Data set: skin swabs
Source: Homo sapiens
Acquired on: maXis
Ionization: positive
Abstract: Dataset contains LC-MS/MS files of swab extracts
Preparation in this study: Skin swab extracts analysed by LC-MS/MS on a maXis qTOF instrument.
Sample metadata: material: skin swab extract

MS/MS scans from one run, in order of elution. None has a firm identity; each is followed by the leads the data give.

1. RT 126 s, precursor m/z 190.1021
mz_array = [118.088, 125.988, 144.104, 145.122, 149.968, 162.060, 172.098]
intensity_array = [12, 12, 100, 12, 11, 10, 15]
Formula: undetermined. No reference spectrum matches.

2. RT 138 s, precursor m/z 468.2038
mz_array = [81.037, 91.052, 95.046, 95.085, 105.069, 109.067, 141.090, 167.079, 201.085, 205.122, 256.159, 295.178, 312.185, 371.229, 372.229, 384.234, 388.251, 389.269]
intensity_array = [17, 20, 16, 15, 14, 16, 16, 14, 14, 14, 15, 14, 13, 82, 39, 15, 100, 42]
Mass differences fit SO3 to 388.251. Formula: undetermined. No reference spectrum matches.

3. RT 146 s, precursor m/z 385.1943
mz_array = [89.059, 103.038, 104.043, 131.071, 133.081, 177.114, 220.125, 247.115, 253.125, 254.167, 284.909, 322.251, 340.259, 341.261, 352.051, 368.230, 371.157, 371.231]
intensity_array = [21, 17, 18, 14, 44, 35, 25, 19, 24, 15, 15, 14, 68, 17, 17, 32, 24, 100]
Small ions: 103.038 C4H7O3+, 89.059 C4H9O2+. Commonly read as 89.059 (polyethylene glycol unit), though other structures fit. Formula: undetermined. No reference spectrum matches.

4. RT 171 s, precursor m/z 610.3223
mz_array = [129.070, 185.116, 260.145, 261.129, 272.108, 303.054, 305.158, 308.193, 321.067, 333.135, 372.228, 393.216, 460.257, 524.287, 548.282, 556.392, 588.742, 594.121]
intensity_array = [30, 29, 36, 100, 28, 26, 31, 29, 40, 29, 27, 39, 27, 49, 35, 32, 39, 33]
Formula candidates: C31H48NO11+ (76% of fragment height). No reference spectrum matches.

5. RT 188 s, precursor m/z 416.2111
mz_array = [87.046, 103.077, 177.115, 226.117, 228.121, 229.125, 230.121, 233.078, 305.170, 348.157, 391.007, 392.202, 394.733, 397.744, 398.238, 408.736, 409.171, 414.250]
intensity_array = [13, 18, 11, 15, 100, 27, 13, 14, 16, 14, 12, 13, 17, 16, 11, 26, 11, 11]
Small ions: 87.046 C4H7O2+. Formula: undetermined. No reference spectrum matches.

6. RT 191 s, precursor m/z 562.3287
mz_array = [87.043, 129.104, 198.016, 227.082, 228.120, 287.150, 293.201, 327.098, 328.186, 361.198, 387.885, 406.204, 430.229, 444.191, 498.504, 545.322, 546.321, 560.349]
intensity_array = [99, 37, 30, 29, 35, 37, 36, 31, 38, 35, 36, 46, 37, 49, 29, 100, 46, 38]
Small ions: 129.104 C6H13N2O+, 87.043 C4H7O2+. Formula: undetermined. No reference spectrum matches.

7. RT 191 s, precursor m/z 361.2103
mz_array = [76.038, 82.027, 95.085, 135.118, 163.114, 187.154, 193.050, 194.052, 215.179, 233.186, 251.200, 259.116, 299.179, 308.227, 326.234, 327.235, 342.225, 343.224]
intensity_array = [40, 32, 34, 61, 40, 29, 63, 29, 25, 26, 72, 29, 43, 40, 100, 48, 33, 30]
Small ions: 135.118 C10H15+, 76.038 C2H6NO2+. Formula: undetermined. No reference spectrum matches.

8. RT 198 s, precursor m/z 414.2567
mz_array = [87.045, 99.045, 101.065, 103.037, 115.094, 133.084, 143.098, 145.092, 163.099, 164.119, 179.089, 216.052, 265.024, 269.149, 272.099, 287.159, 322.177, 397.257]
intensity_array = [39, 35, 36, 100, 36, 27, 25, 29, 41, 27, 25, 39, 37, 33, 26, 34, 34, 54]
Small ions: 103.037 C4H7O3+, 87.045 C4H7O2+. Formula: undetermined. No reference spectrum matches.

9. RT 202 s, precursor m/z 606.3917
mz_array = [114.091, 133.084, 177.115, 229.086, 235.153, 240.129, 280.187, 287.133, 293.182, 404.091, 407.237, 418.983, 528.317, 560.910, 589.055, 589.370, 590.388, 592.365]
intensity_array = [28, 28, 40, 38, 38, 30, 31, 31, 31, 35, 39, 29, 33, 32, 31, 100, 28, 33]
Mass differences fit NH3 to 589.370. Formula: undetermined. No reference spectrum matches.

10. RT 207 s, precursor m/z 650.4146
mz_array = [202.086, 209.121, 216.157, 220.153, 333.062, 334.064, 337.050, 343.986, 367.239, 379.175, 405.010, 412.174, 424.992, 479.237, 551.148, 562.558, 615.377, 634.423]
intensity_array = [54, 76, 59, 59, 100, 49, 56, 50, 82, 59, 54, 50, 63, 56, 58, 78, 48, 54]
Mass differences fit H2O + NH3 to 615.377. Formula: undetermined. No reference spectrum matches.

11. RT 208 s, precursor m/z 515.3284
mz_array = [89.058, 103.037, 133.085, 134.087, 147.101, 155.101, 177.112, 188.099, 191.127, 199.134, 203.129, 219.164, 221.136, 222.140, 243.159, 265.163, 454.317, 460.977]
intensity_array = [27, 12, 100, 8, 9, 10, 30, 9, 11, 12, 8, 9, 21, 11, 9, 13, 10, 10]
Small ions: 103.037 C4H7O3+, 89.058 C4H9O2+. Commonly read as 89.058 (polyethylene glycol unit), though other structures fit. Formula: undetermined. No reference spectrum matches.

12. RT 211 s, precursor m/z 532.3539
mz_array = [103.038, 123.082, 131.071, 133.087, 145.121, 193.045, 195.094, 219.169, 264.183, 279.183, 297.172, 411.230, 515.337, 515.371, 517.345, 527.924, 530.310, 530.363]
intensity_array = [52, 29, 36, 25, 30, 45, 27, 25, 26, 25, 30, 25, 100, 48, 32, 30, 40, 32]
Small ions: 123.082 C8H11O+, 103.038 C4H7O3+. Formula: undetermined. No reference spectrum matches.

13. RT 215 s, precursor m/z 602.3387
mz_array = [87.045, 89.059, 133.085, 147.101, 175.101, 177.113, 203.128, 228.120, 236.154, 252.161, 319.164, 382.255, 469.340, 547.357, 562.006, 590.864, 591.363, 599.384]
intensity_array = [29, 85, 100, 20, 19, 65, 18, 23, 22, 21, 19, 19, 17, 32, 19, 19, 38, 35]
Small ions: 89.059 C4H9O2+, 87.045 C4H7O2+. Commonly read as 89.059 (polyethylene glycol unit), though other structures fit. Formula: undetermined. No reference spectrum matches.

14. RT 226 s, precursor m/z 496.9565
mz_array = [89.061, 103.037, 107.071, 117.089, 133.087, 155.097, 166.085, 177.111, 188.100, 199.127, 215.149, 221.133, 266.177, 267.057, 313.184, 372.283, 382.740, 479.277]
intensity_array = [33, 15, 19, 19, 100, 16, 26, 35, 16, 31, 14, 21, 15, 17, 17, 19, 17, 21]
Small ions: 103.037 C4H7O3+, 89.061 C4H9O2+. Commonly read as 89.061 (polyethylene glycol unit), though other structures fit. Formula: undetermined. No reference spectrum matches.

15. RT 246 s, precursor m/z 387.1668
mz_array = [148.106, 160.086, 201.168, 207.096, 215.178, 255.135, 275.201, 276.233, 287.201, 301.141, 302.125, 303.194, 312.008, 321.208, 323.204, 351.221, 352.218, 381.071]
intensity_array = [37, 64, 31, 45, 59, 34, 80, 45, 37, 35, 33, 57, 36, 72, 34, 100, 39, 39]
Small ions: 148.106 C5H14N3O2+. Formula: undetermined. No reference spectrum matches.

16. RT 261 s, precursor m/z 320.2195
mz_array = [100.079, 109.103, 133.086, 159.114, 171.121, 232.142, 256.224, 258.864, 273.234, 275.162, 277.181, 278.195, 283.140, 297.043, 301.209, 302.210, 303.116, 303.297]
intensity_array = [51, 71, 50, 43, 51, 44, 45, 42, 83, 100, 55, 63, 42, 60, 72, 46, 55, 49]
Mass differences fit H2O to 302.210, C2H7N to 275.162. Small ions: 109.103 C8H13+. Formula: undetermined. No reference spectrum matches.

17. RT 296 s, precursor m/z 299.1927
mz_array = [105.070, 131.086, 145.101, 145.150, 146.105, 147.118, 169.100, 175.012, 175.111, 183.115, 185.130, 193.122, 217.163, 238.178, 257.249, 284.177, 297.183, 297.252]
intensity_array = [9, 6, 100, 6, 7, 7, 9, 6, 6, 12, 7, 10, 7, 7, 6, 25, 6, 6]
Formula candidates: C15H27N2O4+ (68% of fragment height). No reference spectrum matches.

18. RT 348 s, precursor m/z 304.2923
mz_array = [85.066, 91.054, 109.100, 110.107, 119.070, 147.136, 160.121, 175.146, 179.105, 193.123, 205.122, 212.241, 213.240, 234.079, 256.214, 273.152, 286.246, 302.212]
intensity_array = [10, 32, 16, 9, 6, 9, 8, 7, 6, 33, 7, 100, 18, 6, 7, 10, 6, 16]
Small ions: 147.136 C8H19O2+. Formula: undetermined. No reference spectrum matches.

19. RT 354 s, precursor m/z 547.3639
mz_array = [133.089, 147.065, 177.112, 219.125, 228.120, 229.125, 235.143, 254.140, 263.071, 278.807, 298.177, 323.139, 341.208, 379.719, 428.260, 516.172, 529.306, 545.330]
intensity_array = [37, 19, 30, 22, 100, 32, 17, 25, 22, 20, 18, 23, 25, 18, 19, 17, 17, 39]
Formula: undetermined. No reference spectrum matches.

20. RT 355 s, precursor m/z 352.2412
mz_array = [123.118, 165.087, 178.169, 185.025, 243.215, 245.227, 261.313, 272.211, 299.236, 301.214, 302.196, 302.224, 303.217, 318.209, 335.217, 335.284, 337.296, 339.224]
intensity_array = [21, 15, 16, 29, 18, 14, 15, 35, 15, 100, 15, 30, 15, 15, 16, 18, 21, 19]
Mass differences fit NH3 to 335.217. Small ions: 123.118 C9H15+. Formula candidates: C22H30N3O+ (55% of fragment height). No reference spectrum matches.

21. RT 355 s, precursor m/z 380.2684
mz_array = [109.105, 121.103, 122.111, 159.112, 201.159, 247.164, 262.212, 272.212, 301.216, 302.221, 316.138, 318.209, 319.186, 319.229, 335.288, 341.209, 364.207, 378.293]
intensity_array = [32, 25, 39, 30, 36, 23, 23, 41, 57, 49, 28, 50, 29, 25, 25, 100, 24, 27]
Mass differences fit C6H6 to 302.221. Small ions: 121.103 C9H13+. Formula: undetermined. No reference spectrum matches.

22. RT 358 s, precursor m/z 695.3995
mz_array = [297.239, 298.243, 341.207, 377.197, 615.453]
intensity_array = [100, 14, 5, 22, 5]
Formula: undetermined. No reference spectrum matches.

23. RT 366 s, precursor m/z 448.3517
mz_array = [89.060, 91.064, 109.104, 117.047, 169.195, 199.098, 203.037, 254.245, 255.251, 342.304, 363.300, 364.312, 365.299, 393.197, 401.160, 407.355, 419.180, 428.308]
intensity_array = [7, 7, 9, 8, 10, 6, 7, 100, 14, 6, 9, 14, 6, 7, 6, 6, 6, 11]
Small ions: 169.195 C12H25+, 89.060 C4H9O2+. Formula candidates: C26H46N3O3+ (60% of fragment height). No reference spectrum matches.

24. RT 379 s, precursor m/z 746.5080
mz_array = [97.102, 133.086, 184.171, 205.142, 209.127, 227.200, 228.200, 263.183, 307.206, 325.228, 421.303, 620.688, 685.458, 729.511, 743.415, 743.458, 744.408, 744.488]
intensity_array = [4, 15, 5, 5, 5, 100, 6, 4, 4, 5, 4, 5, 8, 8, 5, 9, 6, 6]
Formula candidates: C43H73NO7P+ (82% of fragment height). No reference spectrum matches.

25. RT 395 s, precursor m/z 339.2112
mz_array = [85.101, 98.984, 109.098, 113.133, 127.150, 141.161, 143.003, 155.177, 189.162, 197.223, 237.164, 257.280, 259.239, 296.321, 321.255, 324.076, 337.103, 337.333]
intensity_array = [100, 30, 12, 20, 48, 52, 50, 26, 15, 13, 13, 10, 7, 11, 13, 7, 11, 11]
Small ions: 127.150 C9H19+, 113.133 C8H17+, 85.101 C6H13+. Formula: undetermined. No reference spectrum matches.
